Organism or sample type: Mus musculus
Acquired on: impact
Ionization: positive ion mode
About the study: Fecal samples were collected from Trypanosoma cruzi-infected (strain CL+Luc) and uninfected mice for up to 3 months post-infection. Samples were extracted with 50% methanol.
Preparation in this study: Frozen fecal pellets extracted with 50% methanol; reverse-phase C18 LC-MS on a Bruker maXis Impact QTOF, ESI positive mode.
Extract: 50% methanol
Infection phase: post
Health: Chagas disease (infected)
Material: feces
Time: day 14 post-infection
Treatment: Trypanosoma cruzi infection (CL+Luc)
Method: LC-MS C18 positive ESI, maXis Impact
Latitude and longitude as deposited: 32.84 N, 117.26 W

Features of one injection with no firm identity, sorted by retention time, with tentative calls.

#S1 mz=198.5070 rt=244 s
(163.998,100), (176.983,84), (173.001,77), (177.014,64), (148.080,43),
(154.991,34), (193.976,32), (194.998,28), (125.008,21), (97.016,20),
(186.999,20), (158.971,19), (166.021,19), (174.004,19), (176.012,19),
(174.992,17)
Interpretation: Likely inorganic or metal-containing ion. This scan alone may not settle the call.

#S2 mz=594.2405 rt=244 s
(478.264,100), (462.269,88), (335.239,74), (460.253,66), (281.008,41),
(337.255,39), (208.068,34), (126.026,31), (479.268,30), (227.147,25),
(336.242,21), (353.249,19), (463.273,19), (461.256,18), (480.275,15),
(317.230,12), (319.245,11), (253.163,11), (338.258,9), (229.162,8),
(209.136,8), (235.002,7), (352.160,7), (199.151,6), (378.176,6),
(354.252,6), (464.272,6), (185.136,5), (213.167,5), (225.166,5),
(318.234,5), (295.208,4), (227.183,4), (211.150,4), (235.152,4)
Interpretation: Best ion formula, uncertain: C26H44NO10S2+. Class: Steroids and steroid derivatives.
Structure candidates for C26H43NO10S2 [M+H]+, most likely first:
  CC(CCC(=O)NCCS(=O)(=O)O)C1CCC2C3C(O)C=C4CC(OS(=O)(=O)O)CCC4(C)C3CC(O)C12C: 0.30
  something else: 0.70

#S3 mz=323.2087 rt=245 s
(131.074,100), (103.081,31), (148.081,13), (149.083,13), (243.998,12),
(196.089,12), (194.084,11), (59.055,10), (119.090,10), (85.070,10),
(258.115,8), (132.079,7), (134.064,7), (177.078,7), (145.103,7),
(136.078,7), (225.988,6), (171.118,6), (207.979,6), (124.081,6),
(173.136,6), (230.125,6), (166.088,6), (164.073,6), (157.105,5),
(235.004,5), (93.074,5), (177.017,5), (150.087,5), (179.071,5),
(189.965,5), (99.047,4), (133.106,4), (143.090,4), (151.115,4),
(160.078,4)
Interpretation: Best ion formula, uncertain: C15H31O7+. Another ion of the same compound would help confirm this. Much of the strong signal is not assigned to this ion.

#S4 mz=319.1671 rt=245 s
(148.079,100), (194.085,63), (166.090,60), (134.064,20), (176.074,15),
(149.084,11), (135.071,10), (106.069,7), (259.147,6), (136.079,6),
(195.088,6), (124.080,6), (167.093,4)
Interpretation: Composition C17H23N2O4+; not identified further. This scan alone may not settle the call. Much of the strong signal is not assigned to this ion.

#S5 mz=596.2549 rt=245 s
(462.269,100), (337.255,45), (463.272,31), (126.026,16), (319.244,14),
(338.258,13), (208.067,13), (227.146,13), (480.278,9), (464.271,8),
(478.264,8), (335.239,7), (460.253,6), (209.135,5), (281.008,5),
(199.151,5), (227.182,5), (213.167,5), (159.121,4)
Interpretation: Tentatively 3-Sulfocholyltaurine, CC(CCC(=O)NCCS(=O)(=O)O)C1CCC2C3C(O)CC4CC(OS(=O)(=O)O)CCC4(C)C3CC(O)C12C or a related isomer (C26H45NO10S2, [M+H]+). Class: Steroids and steroid derivatives.
Structure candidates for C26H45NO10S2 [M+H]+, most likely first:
  3-Sulfocholyltaurine, CC(CCC(=O)NCCS(=O)(=O)O)C1CCC2C3C(O)CC4CC(OS(=O)(=O)O)CCC4(C)C3CC(O)C12C: 0.40
  CC(CCC(=O)NCCS(=O)(=O)O)C1CCC2C3C(OS(=O)(=O)O)CC4CC(O)CCC4(C)C3CC(O)C12C: 0.13
  CC(CCC(=O)NCCS(=O)(=O)O)C1CCC2C3C(OS(=O)(=O)O)C(O)C4CC(O)CCC4(C)C3CCC12C: 0.06
  something else: 0.41

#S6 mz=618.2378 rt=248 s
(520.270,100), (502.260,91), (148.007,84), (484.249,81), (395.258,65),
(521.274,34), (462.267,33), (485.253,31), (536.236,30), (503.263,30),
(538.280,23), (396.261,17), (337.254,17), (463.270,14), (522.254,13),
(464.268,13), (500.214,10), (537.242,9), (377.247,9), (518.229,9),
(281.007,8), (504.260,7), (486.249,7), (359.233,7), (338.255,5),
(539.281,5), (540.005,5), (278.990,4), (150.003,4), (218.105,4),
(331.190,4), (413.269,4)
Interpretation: Tentatively 3-Sulfocholyltaurine, CC(CCC(=O)NCCS(=O)(=O)O)C1CCC2C3C(O)CC4CC(OS(=O)(=O)O)CCC4(C)C3CC(O)C12C or a related isomer (C26H45NO10S2, [M+Na]+). Class: Steroids and steroid derivatives.
Structure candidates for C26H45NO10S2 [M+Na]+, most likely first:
  3-Sulfocholyltaurine, CC(CCC(=O)NCCS(=O)(=O)O)C1CCC2C3C(O)CC4CC(OS(=O)(=O)O)CCC4(C)C3CC(O)C12C: 0.13
  CC(CCC(=O)NCCS(=O)(=O)O)C1CCC2C3C(OS(=O)(=O)O)CC4CC(O)CCC4(C)C3CC(O)C12C: 0.09
  CC(CCC(=O)NCCS(=O)(=O)O)C1CCC2C3C(OS(=O)(=O)O)C(O)C4CC(O)CCC4(C)C3CCC12C: 0.07
  something else: 0.71

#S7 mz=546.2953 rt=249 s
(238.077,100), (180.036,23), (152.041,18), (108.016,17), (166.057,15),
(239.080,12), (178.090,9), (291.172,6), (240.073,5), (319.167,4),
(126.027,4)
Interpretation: C27H40N5O7+; most likely C27H39N5O7 as [M+H]+. No structure assigned. Class: Polypeptides. This scan alone may not settle the call.

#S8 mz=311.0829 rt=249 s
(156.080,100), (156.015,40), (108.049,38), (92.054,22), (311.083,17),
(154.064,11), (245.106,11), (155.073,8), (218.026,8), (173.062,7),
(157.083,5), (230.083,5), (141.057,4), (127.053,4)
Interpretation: Likely Sulfadimethoxine, COc1cc(NS(=O)(=O)c2ccc(N)cc2)nc(OC)n1 (C12H14N4O4S, [M+H]+). Class: Benzene and substituted derivatives.
Structure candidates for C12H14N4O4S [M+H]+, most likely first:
  Sulfadimethoxine, COc1cc(NS(=O)(=O)c2ccc(N)cc2)nc(OC)n1: 0.79
  sulphamoprine, COc1cc(OC)nc(NS(=O)(=O)c2ccc(N)cc2)n1: 0.09
  Sulfadoxine, COc1ncnc(NS(=O)(=O)c2ccc(N)cc2)c1OC: 0.05
  something else: 0.07

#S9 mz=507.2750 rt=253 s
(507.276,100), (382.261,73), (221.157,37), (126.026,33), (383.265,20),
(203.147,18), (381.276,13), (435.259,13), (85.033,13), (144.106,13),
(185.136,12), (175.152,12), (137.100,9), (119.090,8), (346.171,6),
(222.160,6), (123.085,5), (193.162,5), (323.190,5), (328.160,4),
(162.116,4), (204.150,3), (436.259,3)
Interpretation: Best ion formula, uncertain: C23H43N2O8S+.

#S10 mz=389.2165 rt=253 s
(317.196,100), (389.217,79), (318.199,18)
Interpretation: [M+Na]+ of C17H34O8; best candidate, uncertain: CCCCOCCOCCOCCOCCOCCOCCC(=O)O. This scan alone may not settle the call.
Structure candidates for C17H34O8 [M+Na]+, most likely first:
  CCCCOCCOCCOCCOCCOCCOCCC(=O)O: 0.64
  something else: 0.36

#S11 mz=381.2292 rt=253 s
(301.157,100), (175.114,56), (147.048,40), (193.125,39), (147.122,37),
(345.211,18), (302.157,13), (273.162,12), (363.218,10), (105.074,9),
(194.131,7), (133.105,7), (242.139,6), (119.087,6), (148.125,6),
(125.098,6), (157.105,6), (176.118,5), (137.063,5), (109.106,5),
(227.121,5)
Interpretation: Losses from the precursor: 2 H2O to 345.211. Composition C21H33O6+; not identified further. This scan alone may not settle the call. Much of the strong signal is not assigned to this ion.

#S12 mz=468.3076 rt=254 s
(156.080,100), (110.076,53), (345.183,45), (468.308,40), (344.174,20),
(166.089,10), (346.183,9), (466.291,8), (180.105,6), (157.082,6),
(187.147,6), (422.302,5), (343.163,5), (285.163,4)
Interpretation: Best ion formula, uncertain: C24H42N3O6+. This scan alone may not settle the call.

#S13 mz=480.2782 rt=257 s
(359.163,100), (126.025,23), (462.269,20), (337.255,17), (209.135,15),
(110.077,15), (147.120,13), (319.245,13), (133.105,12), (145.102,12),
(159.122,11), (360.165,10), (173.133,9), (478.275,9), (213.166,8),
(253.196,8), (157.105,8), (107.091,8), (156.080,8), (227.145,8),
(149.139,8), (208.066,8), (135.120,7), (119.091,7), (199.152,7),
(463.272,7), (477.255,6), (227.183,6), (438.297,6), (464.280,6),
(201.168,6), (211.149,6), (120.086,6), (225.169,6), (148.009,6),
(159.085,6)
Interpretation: Losses from the precursor: H2O to 462.269. Best ion formula, uncertain: C26H42NO5S+. Much of the strong signal is not assigned to this ion.

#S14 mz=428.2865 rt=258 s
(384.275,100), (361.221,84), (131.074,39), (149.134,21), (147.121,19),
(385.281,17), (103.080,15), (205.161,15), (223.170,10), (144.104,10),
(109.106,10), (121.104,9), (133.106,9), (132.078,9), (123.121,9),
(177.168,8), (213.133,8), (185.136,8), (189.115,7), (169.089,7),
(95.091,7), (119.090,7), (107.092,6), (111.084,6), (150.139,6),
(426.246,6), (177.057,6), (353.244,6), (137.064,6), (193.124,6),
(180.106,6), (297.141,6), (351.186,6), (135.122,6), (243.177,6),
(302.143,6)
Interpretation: Best ion formula, uncertain: C19H42NO9+. Another ion of the same compound would help confirm this.

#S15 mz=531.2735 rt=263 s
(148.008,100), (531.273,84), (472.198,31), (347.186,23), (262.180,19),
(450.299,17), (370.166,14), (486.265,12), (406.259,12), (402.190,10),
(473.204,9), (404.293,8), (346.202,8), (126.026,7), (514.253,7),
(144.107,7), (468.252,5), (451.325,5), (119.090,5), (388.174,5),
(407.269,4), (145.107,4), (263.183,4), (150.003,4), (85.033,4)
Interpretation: C23H44N2NaO8S+; most likely C23H44N2O8S as [M+Na]+. No structure assigned.
Structure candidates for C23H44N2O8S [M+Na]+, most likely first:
  C[N+](C)(C)CC(CC(=O)[O-])OC(=O)CCCCCCCCCCCCC(=O)NCCS(=O)(=O)O (in silico): 0.20
  something else: 0.80
